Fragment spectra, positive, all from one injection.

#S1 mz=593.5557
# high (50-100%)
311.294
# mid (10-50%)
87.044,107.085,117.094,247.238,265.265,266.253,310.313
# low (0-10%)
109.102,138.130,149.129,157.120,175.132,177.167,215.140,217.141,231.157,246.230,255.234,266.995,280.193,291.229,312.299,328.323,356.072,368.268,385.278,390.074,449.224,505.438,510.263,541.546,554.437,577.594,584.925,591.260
Low-mass fragments fit 107.085 C8H11+, 87.044 C4H7O2+. Formula: undetermined. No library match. It comes off at 9.6 min.

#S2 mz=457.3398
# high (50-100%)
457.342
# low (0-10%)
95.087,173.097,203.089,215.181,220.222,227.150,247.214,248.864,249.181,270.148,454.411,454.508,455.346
Best ion formula, uncertain: C28H45N2O3+. This scan alone may not settle the call. It comes off at 9.5 min.

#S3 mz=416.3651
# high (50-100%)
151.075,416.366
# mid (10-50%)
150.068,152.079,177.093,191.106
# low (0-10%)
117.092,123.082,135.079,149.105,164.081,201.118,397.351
Ranked ion formulas (unconfirmed): C24H51NO2P+ (46% of fragment height). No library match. It comes off at 9.4 min.

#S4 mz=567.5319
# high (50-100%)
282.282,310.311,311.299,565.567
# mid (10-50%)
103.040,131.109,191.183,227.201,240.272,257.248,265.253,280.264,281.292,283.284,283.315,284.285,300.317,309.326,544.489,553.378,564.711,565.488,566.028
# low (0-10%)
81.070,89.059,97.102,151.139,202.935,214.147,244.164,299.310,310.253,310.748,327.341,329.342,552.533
Best ion formula, uncertain: C36H71O4+. This scan alone may not settle the call. Much of the strong signal is not assigned to this ion. It comes off at 9.5 min.

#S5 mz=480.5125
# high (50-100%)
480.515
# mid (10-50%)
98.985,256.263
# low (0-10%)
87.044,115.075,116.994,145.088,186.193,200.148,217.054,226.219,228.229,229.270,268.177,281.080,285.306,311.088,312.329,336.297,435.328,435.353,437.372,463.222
Best ion formula, uncertain: C32H66NO+. This scan alone may not settle the call. It comes off at 9.3 min.

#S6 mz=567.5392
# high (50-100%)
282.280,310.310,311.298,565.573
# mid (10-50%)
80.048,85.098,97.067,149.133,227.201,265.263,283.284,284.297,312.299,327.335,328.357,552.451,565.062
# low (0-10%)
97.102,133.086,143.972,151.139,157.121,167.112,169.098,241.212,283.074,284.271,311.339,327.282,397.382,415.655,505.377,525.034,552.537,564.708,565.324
Low-mass fragments fit 149.133 C11H17+, 97.102 C7H13+. Formula: undetermined. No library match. It comes off at 9.6 min.

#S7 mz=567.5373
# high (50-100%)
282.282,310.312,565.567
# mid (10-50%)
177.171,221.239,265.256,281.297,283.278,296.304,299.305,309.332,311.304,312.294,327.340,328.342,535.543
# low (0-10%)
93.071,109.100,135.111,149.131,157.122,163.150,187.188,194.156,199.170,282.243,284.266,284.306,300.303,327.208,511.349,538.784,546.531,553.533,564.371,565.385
Best ion formula, uncertain: C36H71O4+. This scan alone may not settle the call. Much of the strong signal is not assigned to this ion. It comes off at 9.5 min.

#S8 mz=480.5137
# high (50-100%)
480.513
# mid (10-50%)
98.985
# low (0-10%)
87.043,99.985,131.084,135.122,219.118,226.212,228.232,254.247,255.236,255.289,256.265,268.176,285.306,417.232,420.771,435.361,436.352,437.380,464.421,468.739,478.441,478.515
Best ion formula, uncertain: C32H66NO+. This scan alone may not settle the call. It comes off at 9.3 min.

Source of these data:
Organism: Homo sapiens
Mass spectrometer: maXis
Study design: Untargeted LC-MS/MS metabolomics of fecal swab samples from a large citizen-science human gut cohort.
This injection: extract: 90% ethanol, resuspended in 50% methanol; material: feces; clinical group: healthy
Dataset: AmericanGut3K dataset
Tags: Fecal
